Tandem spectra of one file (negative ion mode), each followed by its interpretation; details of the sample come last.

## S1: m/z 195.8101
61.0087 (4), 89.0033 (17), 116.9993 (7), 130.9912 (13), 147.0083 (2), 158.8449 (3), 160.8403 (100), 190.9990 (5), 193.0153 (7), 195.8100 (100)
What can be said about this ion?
Likely inorganic or metal-containing ion. The spectrum may be mixed. Retention time: 233 s. Energy setting: 30.

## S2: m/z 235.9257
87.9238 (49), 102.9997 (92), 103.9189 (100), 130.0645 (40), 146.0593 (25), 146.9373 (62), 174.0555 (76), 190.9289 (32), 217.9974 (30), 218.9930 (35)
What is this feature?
Likely inorganic or metal-containing ion. This scan alone may not settle the call. Retention time: 237 s. Energy setting: 30.

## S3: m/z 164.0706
72.0074 (26), 89.0034 (4), 96.9681 (14), 118.9918 (5), 121.0281 (6, C7H5O2- loss of C2H5N), 134.0246 (6, C7H4NO2- loss of C2H6), 136.9304 (26), 147.0438 (100, C9H7O2- loss of NH3), 148.0484 (6), 164.0709 (97, C9H10NO2- (precursor))
Best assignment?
Likely formula C9H11NO2 ([M-H]-, ion C9H10NO2-). Retention time: 238 s. Energy setting: 30.
Ranked candidates for C9H11NO2 [M-H]-: 28% Phenylalanine, NC(Cc1ccccc1)C(=O)O | 72% not listed

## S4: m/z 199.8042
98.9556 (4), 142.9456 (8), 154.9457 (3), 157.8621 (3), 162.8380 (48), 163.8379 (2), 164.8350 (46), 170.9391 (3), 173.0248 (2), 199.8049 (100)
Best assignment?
Likely inorganic or metal-containing ion. Retention time: 239 s. Energy setting: 30.

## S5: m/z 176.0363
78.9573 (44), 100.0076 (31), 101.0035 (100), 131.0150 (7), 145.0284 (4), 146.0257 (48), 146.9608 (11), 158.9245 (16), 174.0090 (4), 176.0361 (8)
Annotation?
Mass differences fit CH2O to 146.0257, C2H5NO2 to 101.0035. Retention time: 240 s. Energy setting: 30.

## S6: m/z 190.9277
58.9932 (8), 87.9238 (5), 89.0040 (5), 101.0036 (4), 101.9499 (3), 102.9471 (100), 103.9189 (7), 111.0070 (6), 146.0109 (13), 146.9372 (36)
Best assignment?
Likely inorganic or metal-containing ion. Retention time: 243 s. Energy setting: 30.

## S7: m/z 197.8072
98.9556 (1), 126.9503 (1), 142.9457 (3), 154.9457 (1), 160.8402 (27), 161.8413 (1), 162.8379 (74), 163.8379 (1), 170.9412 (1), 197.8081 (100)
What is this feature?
Likely inorganic or metal-containing ion. Retention time: 244 s. Energy setting: 30.

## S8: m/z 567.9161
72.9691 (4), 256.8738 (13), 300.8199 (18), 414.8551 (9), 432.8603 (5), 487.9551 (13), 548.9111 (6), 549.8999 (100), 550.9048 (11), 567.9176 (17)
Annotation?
Likely inorganic or metal-containing ion. Retention time: 245 s. Energy setting: 30.

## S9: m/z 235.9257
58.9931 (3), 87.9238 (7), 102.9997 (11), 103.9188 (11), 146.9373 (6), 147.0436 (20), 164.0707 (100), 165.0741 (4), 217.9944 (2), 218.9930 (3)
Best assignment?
Likely inorganic or metal-containing ion. This scan alone may not settle the call. Retention time: 248 s. Energy setting: 30.

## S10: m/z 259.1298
101.0036 (10), 128.0344 (10, C5H6NO3-), 129.0198 (6), 130.0856 (100, C6H12NO2-), 146.9373 (9), 171.1491 (12, C9H19N2O- loss of C2O4), 174.9973 (6), 197.1289 (27, C10H17N2O2- loss of CH2O3), 241.1199 (24), 259.1309 (22)
Identity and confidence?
[M-H]- of C11H20N2O5; a weak lead is Leu-Glu, CC(C)CC(N)C(=O)NC(CCC(=O)O)C(=O)O or something close to it. Class: Carboxylic acids and derivatives. This scan alone may not settle the call. Retention time: 250 s. Energy setting: 30.
Ranked candidates for C11H20N2O5 [M-H]-: 9% Leu-Glu, CC(C)CC(N)C(=O)NC(CCC(=O)O)C(=O)O | 6% Isoleucylglutamate, CCC(C)C(N)C(=O)NC(CCC(=O)O)C(=O)O | 85% not listed

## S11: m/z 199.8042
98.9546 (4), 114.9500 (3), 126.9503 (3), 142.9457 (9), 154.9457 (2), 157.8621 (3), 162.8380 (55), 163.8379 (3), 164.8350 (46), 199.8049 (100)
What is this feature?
Likely inorganic or metal-containing ion. Retention time: 250 s. Energy setting: 30.

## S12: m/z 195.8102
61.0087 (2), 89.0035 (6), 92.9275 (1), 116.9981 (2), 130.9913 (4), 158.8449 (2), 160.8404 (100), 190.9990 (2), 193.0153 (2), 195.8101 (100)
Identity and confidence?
Likely inorganic or metal-containing ion. Retention time: 255 s. Energy setting: 30.

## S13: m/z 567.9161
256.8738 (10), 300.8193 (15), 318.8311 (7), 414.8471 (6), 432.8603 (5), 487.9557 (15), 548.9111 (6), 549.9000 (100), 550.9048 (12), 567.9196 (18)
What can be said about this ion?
Likely inorganic or metal-containing ion. Retention time: 256 s. Energy setting: 30.

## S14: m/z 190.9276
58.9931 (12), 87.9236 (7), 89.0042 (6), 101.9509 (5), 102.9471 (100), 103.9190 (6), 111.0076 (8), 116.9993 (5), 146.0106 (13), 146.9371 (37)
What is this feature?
Likely inorganic or metal-containing ion. Retention time: 264 s. Energy setting: 30.

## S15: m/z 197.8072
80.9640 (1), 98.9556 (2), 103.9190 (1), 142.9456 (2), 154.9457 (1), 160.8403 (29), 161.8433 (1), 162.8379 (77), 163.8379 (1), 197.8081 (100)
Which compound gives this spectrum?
Likely inorganic or metal-containing ion. Retention time: 264 s. Energy setting: 30.

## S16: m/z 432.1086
74.0233 (17, C2H4NO2-), 128.0343 (63, C5H6NO3-), 143.0445 (100, C5H7N2O3-), 160.0052 (36, C5H6NO3S-), 177.0328 (13), 179.0452 (29, C8H7N2O3-), 210.0889 (30, C11H14O4-•), 254.0775 (58, C12H14O6-•), 272.0870 (59, C10H14N3O6-), 306.0786 (68, C15H16NO4S-)
Identity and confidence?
Likely formula C16H23N3O9S ([M-H]-, ion C16H22N3O9S-). Class: Carboxylic acids and derivatives. Retention time: 264 s. Energy setting: 30.

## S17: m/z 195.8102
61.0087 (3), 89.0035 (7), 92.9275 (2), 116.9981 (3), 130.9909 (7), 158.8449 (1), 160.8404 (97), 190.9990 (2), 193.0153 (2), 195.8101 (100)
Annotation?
Likely inorganic or metal-containing ion. Retention time: 265 s. Energy setting: 30.

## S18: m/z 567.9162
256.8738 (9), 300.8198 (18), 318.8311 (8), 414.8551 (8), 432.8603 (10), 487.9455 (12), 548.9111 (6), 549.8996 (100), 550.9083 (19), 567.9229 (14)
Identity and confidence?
Likely inorganic or metal-containing ion. Retention time: 267 s. Energy setting: 30.

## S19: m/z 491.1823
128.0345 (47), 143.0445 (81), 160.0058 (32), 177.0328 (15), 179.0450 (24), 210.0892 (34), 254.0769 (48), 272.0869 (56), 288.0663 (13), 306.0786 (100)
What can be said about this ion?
No confident match or formula. Retention time: 269 s. Energy setting: 30.

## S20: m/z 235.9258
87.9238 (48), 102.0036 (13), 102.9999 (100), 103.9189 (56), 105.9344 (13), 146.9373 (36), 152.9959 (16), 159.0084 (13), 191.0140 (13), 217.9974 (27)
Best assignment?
Probably not a sample metabolite as such: iron adduct ion, FeC4H4O8-. Retention time: 270 s. Energy setting: 30.

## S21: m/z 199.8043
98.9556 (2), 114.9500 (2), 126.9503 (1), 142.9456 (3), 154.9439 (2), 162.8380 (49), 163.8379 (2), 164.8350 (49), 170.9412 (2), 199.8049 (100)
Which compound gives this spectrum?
Likely inorganic or metal-containing ion. Retention time: 271 s. Energy setting: 30.

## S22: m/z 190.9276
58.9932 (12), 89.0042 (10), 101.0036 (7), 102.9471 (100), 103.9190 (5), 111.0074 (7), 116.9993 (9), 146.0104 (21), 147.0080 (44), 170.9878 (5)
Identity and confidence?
Likely inorganic or metal-containing ion. This scan alone may not settle the call. Retention time: 274 s. Energy setting: 30.

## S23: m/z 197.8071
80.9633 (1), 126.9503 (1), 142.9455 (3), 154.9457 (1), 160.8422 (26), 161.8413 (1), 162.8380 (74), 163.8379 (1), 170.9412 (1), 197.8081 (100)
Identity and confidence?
Likely inorganic or metal-containing ion. Retention time: 274 s. Energy setting: 30.

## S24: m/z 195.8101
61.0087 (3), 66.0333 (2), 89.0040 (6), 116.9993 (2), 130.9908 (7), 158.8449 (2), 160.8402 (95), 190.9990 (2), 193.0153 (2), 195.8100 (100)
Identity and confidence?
Likely inorganic or metal-containing ion. Retention time: 276 s. Energy setting: 30.

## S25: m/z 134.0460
63.9445 (7), 94.9797 (7), 107.0350 (20, C3H7O4- loss of HCN), 134.0453 (100, C4H8NO4- (precursor))
What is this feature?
Best ion formula, uncertain: C4H8NO4-. This scan alone may not settle the call. Retention time: 280 s. Energy setting: 30.
Ranked candidates for C4H9NO4 [M-H]-: 10% 4-Hydroxy-threonine, NC(C(=O)O)C(O)CO | 3% hydroxy(3-hydroxypropyl)carbamic acid, O=C(O)N(O)CCCO | 87% not listed

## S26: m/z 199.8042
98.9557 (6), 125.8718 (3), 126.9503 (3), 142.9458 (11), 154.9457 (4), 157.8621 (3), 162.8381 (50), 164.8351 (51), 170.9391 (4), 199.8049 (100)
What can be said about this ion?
Likely inorganic or metal-containing ion. Retention time: 282 s. Energy setting: 30.

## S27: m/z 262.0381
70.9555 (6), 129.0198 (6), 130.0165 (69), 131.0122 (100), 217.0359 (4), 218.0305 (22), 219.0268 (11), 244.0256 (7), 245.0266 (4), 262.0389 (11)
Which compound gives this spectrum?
Likely metal adduct ion. Retention time: 283 s. Energy setting: 30.

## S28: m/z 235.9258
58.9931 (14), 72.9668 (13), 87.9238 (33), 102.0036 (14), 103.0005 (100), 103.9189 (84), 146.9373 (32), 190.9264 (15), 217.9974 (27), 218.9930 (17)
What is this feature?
Likely inorganic or metal-containing ion. Retention time: 283 s. Energy setting: 30.

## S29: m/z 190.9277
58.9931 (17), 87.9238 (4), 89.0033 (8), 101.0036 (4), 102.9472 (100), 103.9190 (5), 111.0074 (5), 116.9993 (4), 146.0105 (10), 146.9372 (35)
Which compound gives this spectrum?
Likely inorganic or metal-containing ion. Retention time: 285 s. Energy setting: 30.

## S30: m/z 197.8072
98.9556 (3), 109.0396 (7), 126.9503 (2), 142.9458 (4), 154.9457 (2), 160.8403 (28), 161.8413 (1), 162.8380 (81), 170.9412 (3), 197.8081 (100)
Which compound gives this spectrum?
Likely inorganic or metal-containing ion. Retention time: 285 s. Energy setting: 30.

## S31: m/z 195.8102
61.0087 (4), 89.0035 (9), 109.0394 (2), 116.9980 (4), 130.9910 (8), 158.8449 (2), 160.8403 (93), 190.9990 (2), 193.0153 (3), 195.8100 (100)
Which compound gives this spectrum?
Likely inorganic or metal-containing ion. The spectrum may be mixed. Retention time: 286 s. Energy setting: 30.

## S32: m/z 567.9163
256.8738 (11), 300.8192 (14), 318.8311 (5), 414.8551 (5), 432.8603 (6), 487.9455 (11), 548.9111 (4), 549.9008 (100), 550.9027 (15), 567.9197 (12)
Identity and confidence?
Likely inorganic or metal-containing ion. Retention time: 288 s. Energy setting: 30.

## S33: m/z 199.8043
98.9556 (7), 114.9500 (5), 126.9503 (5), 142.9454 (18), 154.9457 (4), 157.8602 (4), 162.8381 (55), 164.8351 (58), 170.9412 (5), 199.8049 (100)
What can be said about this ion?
Likely inorganic or metal-containing ion. Retention time: 293 s. Energy setting: 30.

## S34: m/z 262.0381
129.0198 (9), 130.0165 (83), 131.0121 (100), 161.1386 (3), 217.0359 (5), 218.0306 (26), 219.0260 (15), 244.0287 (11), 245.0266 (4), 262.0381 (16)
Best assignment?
Likely metal adduct ion. Retention time: 293 s. Energy setting: 30.

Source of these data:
Organism: Homo sapiens
Mass spectrometer: Agilent 6545 QTOF
Study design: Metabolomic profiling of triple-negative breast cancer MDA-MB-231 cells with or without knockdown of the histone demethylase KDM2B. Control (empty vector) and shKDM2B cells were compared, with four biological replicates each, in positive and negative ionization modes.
This injection: genotype: control (empty vector); strain: MDA-MB-231; material: breast cancer cells; extract: 80% methanol; chromatography: Reversed phase; Agilent InfityLab Poroshell 120 SB-C18 (100 x 2.1mm, 2.7um)
Study: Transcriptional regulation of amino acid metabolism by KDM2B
